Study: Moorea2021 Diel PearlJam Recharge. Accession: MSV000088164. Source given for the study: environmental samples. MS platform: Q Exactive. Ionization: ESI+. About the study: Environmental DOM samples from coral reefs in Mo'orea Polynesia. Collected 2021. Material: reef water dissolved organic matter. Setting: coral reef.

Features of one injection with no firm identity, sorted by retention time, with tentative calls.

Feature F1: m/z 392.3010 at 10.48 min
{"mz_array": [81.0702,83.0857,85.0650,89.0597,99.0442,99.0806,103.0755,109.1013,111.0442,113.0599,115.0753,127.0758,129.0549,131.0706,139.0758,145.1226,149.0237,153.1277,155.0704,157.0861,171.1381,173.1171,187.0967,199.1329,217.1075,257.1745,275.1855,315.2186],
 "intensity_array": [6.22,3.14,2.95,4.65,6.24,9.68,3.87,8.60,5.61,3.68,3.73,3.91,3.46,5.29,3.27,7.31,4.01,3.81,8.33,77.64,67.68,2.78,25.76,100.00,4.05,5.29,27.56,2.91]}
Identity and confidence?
Likely formula C20H38O6 ([M+NH4]+, ion C20H42NO6+). Estimated probability 0.85.
Peak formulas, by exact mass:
81.0702 = C6H9+
89.0597 = C4H9O2+
99.0442 = C5H7O2+
99.0806 = C6H11O+
109.1013 = C8H13+
111.0442 = C6H7O2+
131.0706 = C6H11O3+
145.1226 = C8H17O2+
155.0704 = C8H11O3+
157.0861 = C8H13O3+
171.1381 = C10H19O2+
187.0967 = C9H15O4+
199.1329 = C11H19O3+
275.1855 = C14H27O5+

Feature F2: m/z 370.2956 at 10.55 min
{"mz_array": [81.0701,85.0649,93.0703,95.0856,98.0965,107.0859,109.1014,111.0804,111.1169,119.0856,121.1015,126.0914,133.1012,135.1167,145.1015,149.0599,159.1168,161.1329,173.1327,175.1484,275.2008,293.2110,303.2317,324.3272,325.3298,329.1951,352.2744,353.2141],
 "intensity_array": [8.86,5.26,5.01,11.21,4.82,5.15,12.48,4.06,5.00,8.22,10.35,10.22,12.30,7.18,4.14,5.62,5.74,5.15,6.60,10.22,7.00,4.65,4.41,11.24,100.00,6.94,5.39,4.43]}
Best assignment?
Composition C21H40NO4+; not identified further. A better scan would help confirm this.

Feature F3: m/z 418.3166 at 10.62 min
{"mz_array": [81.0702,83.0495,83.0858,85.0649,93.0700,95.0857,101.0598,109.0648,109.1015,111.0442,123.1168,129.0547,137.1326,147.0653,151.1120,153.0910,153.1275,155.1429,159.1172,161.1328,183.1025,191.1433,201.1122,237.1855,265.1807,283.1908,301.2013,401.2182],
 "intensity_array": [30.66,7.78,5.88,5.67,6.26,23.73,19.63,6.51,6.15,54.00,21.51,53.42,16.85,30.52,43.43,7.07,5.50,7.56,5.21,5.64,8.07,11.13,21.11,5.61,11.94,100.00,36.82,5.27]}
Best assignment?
Best ion formula, uncertain: C22H44NO6+. Estimated probability 0.54.
Peak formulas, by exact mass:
81.0702 = C6H9+
83.0495 = C5H7O+
83.0858 = C6H11+
85.0649 = C5H9O+
93.0700 = C7H9+
95.0857 = C7H11+
101.0598 = C5H9O2+
109.0648 = C7H9O+
109.1015 = C8H13+
111.0442 = C6H7O2+
123.1168 = C9H15+
129.0547 = C6H9O3+
137.1326 = C10H17+
147.0653 = C6H11O4+
151.1120 = C10H15O+
153.0910 = C9H13O2+
153.1275 = C10H17O+
155.1429 = C10H19O+
159.1172 = C12H15+
161.1328 = C12H17+
183.1025 = C10H15O3+
191.1433 = C13H19O+
201.1122 = C10H17O4+
301.2013 = C16H29O5+
